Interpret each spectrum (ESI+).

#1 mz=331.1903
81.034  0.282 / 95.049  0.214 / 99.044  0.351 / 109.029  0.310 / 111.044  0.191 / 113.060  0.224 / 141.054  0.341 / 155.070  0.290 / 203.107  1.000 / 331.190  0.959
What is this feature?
[M+H]+ of C20H26O4; best candidate, uncertain: 15-Hydroxy-7-oxodehydroabietic acid, CC(C)(O)c1ccc2c(c1)C(=O)CC1C(C)(C(=O)O)CCCC21C. Retention 4.6 min.
Peak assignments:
  331.190 = C20H27O4+ precursor
  203.107 = C13H15O2+
  155.070 = C8H11O3+
  141.054 = C7H9O3+
  113.060 = C6H9O2+
  111.044 = C6H7O2+
  109.029 = C6H5O2+
  99.044 = C5H7O2+
  95.049 = C6H7O+
  81.034 = C5H5O+
Candidates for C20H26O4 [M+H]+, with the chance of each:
  0.52 15-Hydroxy-7-oxodehydroabietic acid, CC(C)(O)c1ccc2c(c1)C(=O)CC1C(C)(C(=O)O)CCCC21C
  0.48 none of these

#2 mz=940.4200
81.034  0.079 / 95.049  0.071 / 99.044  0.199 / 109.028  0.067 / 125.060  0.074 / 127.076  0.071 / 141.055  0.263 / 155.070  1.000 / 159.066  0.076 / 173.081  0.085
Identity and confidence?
Small ions: 159.066 C7H11O4+, 155.070 C8H11O3+, 141.055 C7H9O3+, 127.076 C7H11O2+, 125.060 C7H9O2+, 109.028 C6H5O2+, 99.044 C5H7O2+, 95.049 C6H7O+, 81.034 C5H5O+. Retention 4.5 min.

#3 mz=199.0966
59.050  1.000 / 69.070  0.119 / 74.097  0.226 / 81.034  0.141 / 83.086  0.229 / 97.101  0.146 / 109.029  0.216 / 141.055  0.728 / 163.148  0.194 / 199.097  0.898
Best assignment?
Likely formula C10H14O4 ([M+H]+, ion C10H15O4+). Retention 4.3 min.
Peak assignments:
  199.097 = C10H15O4+ precursor
  141.055 = C7H9O3+ (loss of C3H6O)
  109.029 = C6H5O2+ (loss of C4H10O2)
  97.101 = C7H13+
  83.086 = C6H11+
  81.034 = C5H5O+
  69.070 = C5H9+
  59.050 = C3H7O+

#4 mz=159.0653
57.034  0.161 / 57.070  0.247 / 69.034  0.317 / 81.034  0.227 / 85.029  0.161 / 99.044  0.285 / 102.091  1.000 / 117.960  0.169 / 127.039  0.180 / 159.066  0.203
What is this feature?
Likely formula C7H10O4 ([M+H]+, ion C7H11O4+). Retention 4.7 min.
Peak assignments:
  159.066 = C7H11O4+ precursor
  127.039 = C6H7O3+ (loss of CH4O)
  99.044 = C5H7O2+ (loss of C2H4O2)
  85.029 = C4H5O2+ (loss of C3H6O2)
  81.034 = C5H5O+ (loss of C2H6O3)
  69.034 = C4H5O+ (loss of C3H6O3)
  57.070 = C4H9+
  57.034 = C3H5O+

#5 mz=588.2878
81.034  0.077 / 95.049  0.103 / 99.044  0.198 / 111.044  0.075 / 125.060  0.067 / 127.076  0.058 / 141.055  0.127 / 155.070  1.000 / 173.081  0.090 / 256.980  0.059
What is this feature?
Tentative composition C24H46NO15+. Retention 4.5 min.
Peak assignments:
  173.081 = C8H13O4+
  155.070 = C8H11O3+
  141.055 = C7H9O3+
  127.076 = C7H11O2+
  125.060 = C7H9O2+
  111.044 = C6H7O2+
  99.044 = C5H7O2+
  95.049 = C6H7O+
  81.034 = C5H5O+

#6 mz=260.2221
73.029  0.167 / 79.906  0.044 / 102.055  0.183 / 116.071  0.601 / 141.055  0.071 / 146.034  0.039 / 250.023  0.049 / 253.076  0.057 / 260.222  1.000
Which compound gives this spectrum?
Likely CCCCCCCCCCNC(C(=O)O)C(C)O or a close isomer (C14H29NO3, [M+H]+). Retention 4.5 min.
Peak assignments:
  260.222 = C14H30NO3+ precursor
  116.071 = C5H10NO2+
  102.055 = C4H8NO2+
  73.029 = C3H5O2+
Candidates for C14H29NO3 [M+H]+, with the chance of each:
  0.40 CCCCCCCCCCNC(C(=O)O)C(C)O
  0.04 CCCCCCCCC(C)NC(C(=O)O)C(C)O
  0.56 none of these

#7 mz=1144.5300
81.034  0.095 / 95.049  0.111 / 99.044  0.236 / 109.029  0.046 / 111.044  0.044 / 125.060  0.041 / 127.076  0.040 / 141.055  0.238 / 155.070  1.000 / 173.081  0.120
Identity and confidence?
Small ions: 173.081 C8H13O4+, 155.070 C8H11O3+, 141.055 C7H9O3+, 99.044 C5H7O2+, 95.049 C6H7O+, 81.034 C5H5O+. Retention 4.6 min.

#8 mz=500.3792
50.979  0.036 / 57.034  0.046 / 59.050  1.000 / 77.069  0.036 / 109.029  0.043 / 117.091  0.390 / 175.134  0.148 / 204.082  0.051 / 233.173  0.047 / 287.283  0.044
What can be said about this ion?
Likely PPG (8), CC(O)COC(C)COC(C)COC(C)COC(C)COC(C)COC(C)COC(C)CO (C24H50O9, [M+NH4]+). Class: Organooxygen compounds. Retention 4.6 min.
Peak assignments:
  175.134 = C9H19O3+
  117.091 = C6H13O2+
  109.029 = C6H5O2+
  59.050 = C3H7O+
  57.034 = C3H5O+
Candidates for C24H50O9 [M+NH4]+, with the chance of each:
  0.71 PPG (8), CC(O)COC(C)COC(C)COC(C)COC(C)COC(C)COC(C)COC(C)CO
  0.06 CC(O)COC(C)COC(C)COC(C)COCC(C)OCC(C)OCC(C)OCC(C)O
  0.23 none of these

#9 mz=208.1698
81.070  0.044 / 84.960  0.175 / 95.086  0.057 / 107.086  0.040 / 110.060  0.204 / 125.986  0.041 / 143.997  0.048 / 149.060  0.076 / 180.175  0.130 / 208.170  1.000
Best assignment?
Likely formula C13H21NO ([M+H]+, ion C13H22NO+). Retention 4.6 min.
Peak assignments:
  208.170 = C13H22NO+ precursor
  180.175 = C12H22N+ (loss of CO)
  110.060 = C6H8NO+ (loss of C7H14)
  107.086 = C8H11+
  95.086 = C7H11+
  81.070 = C6H9+
Candidates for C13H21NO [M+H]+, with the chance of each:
  0.50 5-octyl-1H-pyrrole-2-carbaldehyde, CCCCCCCCc1ccc(C=O)[nH]1
  0.08 5-octyl-1H-pyrrole-3-carbaldehyde, CCCCCCCCc1cc(C=O)c[nH]1
  0.42 none of these

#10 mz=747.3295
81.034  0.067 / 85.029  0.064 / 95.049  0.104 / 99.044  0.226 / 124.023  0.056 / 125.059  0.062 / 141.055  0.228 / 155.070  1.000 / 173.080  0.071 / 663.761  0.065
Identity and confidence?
Tentative composition C31H55O20+. Another ion of the same compound would help confirm this. Retention 4.6 min.
Peak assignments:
  173.080 = C8H13O4+
  155.070 = C8H11O3+
  141.055 = C7H9O3+
  125.059 = C7H9O2+
  99.044 = C5H7O2+
  95.049 = C6H7O+
  85.029 = C4H5O2+
  81.034 = C5H5O+

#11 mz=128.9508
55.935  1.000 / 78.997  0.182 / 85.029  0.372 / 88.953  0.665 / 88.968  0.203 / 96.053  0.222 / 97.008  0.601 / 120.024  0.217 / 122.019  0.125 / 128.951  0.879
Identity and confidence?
Likely inorganic or metal-containing ion. This scan alone may not settle the call. Retention 4.2 min.

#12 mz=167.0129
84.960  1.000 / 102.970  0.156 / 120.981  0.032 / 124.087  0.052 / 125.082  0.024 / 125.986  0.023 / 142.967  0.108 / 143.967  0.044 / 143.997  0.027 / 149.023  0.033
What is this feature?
Probably not a sample metabolite as such: calcium adduct ion, CaC5H7N2O2+. Retention 4.5 min.

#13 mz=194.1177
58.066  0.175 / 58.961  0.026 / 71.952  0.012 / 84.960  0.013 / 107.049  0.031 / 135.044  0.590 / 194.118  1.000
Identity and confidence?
[M]+ of C11H16NO2; best candidate, uncertain: (4-carboxyphenyl)methyl-trimethylazanium, C[N+](C)(C)Cc1ccc(C(=O)O)cc1. Retention 4.2 min.
Peak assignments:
  194.118 = C11H16NO2+ precursor
  135.044 = C8H7O2+ (loss of C3H9N)
  107.049 = C7H7O+ (loss of C4H9NO)
  58.066 = C3H8N+
Candidates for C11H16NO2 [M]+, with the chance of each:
  0.57 (4-carboxyphenyl)methyl-trimethylazanium, C[N+](C)(C)Cc1ccc(C(=O)O)cc1
  0.06 (3-carboxyphenyl)methyl-trimethylazanium, C[N+](C)(C)Cc1cccc(C(=O)O)c1
  0.37 none of these

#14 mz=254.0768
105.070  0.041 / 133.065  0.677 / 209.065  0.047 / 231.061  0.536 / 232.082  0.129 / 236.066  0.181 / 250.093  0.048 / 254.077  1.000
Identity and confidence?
Precursor loses H2O to 236.066. Retention 4.2 min.

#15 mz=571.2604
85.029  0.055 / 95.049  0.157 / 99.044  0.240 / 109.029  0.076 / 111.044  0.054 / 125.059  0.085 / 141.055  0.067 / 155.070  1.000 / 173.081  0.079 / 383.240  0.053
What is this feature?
Likely formula C24H42O15 ([M+H]+, ion C24H43O15+). Retention 4.6 min.
Peak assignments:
  173.081 = C8H13O4+
  155.070 = C8H11O3+
  141.055 = C7H9O3+
  125.059 = C7H9O2+
  111.044 = C6H7O2+
  109.029 = C6H5O2+
  99.044 = C5H7O2+
  95.049 = C6H7O+
  85.029 = C4H5O2+
Candidates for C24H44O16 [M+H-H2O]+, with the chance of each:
  0.14 COCC1OC(OC2C(COC)OC(OC3C(COC)OC(O)C(OC)C3O)C(OC)C2O)C(OC)C(O)C1O
  0.06 COCC1OC(OC2C(COC)OC(OC3C(COC)OC(O)C(O)C3OC)C(O)C2OC)C(O)C(OC)C1O
  0.04 COC1C(O)OC(CO)C(OC2OC(CO)C(OC3OC(CO)C(O)C(OC)C3OC)C(OC)C2OC)C1OC
  0.76 none of these

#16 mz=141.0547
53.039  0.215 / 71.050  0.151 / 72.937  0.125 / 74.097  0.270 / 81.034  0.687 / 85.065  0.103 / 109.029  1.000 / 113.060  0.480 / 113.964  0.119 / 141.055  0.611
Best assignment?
Likely formula C7H8O3 ([M+H]+, ion C7H9O3+). Retention 4.3 min.
Peak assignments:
  141.055 = C7H9O3+ precursor
  113.060 = C6H9O2+ (loss of CO)
  109.029 = C6H5O2+ (loss of CH4O)
  85.065 = C5H9O+ (loss of C2O2)
  81.034 = C5H5O+ (loss of C2H4O2)
  71.050 = C4H7O+ (loss of C3H2O2)
  53.039 = C4H5+ (loss of C3H4O3)

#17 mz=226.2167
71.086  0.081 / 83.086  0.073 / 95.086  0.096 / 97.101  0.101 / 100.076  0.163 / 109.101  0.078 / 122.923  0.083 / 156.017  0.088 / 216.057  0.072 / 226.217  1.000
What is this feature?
Likely formula C14H27NO ([M+H]+, ion C14H28NO+). Retention 4.4 min.
Peak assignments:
  226.217 = C14H28NO+ precursor
  109.101 = C8H13+
  100.076 = C5H10NO+
  97.101 = C7H13+
  95.086 = C7H11+
  83.086 = C6H11+
  71.086 = C5H11+
Candidates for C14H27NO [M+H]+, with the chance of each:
  0.28 1-nonylpiperidin-2-one, CCCCCCCCCN1CCCCC1=O
  0.07 Penicimumide, CCCCCCC(C)CC(C)C=CC(N)=O
  0.65 none of these

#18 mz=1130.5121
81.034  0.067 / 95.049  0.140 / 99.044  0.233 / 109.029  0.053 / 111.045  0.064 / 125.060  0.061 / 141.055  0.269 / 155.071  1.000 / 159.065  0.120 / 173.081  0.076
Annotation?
Tentative composition C46H84NO30+. Another ion of the same compound would help confirm this. Retention 4.6 min.
Peak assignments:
  173.081 = C8H13O4+
  159.065 = C7H11O4+
  155.071 = C8H11O3+
  141.055 = C7H9O3+
  125.060 = C7H9O2+
  111.045 = C6H7O2+
  109.029 = C6H5O2+
  99.044 = C5H7O2+
  95.049 = C6H7O+
  81.034 = C5H5O+

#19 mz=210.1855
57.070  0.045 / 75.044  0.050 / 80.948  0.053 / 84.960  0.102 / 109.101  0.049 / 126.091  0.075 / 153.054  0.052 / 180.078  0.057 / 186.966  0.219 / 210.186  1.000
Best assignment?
Tentative composition C13H24NO+. This scan alone may not settle the call. Retention 4.5 min.

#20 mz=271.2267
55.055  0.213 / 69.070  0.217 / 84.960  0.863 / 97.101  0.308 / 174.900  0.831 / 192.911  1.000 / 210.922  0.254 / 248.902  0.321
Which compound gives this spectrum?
Likely inorganic or metal-containing ion. Retention 4.7 min.

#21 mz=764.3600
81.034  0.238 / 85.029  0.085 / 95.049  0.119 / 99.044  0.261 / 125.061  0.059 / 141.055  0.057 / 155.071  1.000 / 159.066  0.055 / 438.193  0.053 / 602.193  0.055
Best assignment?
Small ions: 159.066 C7H11O4+, 155.071 C8H11O3+, 141.055 C7H9O3+, 99.044 C5H7O2+, 95.049 C6H7O+, 85.029 C4H5O2+, 81.034 C5H5O+. Retention 4.4 min.

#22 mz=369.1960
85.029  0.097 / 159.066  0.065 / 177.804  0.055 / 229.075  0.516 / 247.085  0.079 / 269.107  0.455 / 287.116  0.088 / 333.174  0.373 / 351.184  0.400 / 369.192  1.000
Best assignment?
Tentative formulas, best first: C16H35O5P2+ (score 0.57, explains 72%). The first would be C16H34O5P2 as [M+H]+. If C16H35O5P2+: main product ions: 351.184 C16H33O4P2+, 333.174 C16H31O3P2+, 269.107 C10H23O4P2+, 229.075 C7H19O4P2+, 85.029 C4H5O2+. Precursor loses 2 H2O to 333.174. Retention 4.4 min.

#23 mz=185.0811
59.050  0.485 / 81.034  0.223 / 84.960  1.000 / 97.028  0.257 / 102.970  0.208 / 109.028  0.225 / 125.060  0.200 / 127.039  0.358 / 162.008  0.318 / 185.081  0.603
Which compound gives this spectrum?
Composition C9H13O4+; not identified further. Retention 4.2 min.
Peak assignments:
  185.081 = C9H13O4+ precursor
  127.039 = C6H7O3+ (loss of C3H6O)
  125.060 = C7H9O2+ (loss of C2H4O2)
  109.028 = C6H5O2+ (loss of C3H8O2)
  97.028 = C5H5O2+ (loss of C4H8O2)
  81.034 = C5H5O+
  59.050 = C3H7O+

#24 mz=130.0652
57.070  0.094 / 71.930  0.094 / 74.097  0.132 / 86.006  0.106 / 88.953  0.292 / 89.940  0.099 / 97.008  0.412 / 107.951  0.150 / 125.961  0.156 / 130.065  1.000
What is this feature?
Tentative composition C9H8N+. Retention 4.2 min.

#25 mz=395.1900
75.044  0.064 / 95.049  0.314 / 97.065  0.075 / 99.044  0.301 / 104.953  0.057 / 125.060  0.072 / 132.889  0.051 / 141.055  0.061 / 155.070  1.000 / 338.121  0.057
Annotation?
Tentative composition C17H31O10+. This scan alone may not settle the call. Retention 4.7 min.
Peak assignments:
  155.070 = C8H11O3+
  141.055 = C7H9O3+
  125.060 = C7H9O2+
  99.044 = C5H7O2+
  97.065 = C6H9O+
  95.049 = C6H7O+
  75.044 = C3H7O2+

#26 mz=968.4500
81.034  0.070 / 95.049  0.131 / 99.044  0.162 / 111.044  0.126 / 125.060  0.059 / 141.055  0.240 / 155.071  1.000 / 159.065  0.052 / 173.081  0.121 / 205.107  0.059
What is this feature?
Small ions: 173.081 C8H13O4+, 155.071 C8H11O3+, 141.055 C7H9O3+, 125.060 C7H9O2+, 111.044 C6H7O2+, 99.044 C5H7O2+, 95.049 C6H7O+, 81.034 C5H5O+. Retention 4.6 min.

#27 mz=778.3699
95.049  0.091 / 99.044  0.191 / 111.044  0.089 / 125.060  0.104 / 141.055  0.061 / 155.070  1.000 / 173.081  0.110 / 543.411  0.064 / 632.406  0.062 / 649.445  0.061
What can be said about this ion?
Tentative composition C32H60NO20+. Retention 4.5 min.
Peak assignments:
  173.081 = C8H13O4+
  155.070 = C8H11O3+
  141.055 = C7H9O3+
  125.060 = C7H9O2+
  111.044 = C6H7O2+
  99.044 = C5H7O2+
  95.049 = C6H7O+

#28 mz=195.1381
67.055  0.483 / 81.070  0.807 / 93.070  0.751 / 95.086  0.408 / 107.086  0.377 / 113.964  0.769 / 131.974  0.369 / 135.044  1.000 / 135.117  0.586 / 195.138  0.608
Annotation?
Composition C12H19O2+; not identified further. Retention 4.4 min.
Peak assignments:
  195.138 = C12H19O2+ precursor
  135.117 = C10H15+ (loss of C2H4O2)
  107.086 = C8H11+ (loss of C4H8O2)
  95.086 = C7H11+
  93.070 = C7H9+
  81.070 = C6H9+
  67.055 = C5H7+

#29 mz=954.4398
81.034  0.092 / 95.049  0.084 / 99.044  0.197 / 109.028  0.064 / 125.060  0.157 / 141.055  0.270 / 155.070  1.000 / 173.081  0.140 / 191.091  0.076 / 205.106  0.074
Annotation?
Small ions: 155.070 C8H11O3+, 141.055 C7H9O3+, 125.060 C7H9O2+, 109.028 C6H5O2+, 99.044 C5H7O2+, 95.049 C6H7O+, 81.034 C5H5O+. Retention 4.5 min.

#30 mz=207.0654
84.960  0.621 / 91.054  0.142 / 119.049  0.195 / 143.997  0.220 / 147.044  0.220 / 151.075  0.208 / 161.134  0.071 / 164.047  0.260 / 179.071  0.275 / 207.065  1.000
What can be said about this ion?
Likely formula C11H10O4 ([M+H]+, ion C11H11O4+). Retention 4.2 min.
Peak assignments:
  207.065 = C11H11O4+ precursor
  179.071 = C10H11O3+ (loss of CO)
  164.047 = C9H8O3+•
  151.075 = C9H11O2+ (loss of C2O2)
  147.044 = C9H7O2+ (loss of C2H4O2)
  119.049 = C8H7O+ (loss of C3H4O3)
  91.054 = C7H7+

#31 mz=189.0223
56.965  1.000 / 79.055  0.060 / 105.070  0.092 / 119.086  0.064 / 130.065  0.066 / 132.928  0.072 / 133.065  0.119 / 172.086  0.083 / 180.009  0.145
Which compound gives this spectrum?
Small ions: 79.055 C6H7+. Retention 4.2 min.

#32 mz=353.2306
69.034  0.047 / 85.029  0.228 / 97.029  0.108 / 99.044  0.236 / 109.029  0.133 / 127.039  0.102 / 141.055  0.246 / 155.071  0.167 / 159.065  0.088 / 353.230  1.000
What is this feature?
Tentative formulas, best first: C18H34NaO5+ (score 0.15, explains 94%). Small ions: 159.065 C7H11O4+, 141.055 C7H9O3+, 127.039 C6H7O3+, 109.029 C6H5O2+, 99.044 C5H7O2+, 97.029 C5H5O2+, 85.029 C4H5O2+, 69.034 C4H5O+. Retention 4.6 min.

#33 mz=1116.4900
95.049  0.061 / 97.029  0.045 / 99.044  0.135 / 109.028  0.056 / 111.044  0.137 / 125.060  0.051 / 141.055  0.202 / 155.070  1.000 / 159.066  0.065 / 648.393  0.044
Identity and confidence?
Small ions: 159.066 C7H11O4+, 155.070 C8H11O3+, 141.055 C7H9O3+, 125.060 C7H9O2+, 111.044 C6H7O2+, 109.028 C6H5O2+, 99.044 C5H7O2+, 95.049 C6H7O+. Retention 4.6 min.

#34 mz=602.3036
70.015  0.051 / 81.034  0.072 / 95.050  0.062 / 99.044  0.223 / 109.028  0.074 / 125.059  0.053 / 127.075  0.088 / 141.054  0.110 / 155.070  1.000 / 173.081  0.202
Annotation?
Likely formula C25H44O15 ([M+NH4]+, ion C25H48NO15+). Retention 4.7 min.
Peak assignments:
  173.081 = C8H13O4+
  155.070 = C8H11O3+
  141.054 = C7H9O3+
  127.075 = C7H11O2+
  125.059 = C7H9O2+
  109.028 = C6H5O2+
  99.044 = C5H7O2+
  95.050 = C6H7O+
  81.034 = C5H5O+

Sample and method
Species: Homo sapiens
Mass spectrometer: Q Exactive
Preparation in this study: Saliva dried, resuspended in 80% methanol-20% water, diluted 5x, injected in 50% MeOH; C18 reverse-phase UHPLC, Thermo Q Exactive, positive ESI, data-dependent MS/MS.
Time: 10:00 h
Extract: 80% methanol
Material: saliva
Title: SEED - Saliva Dataset
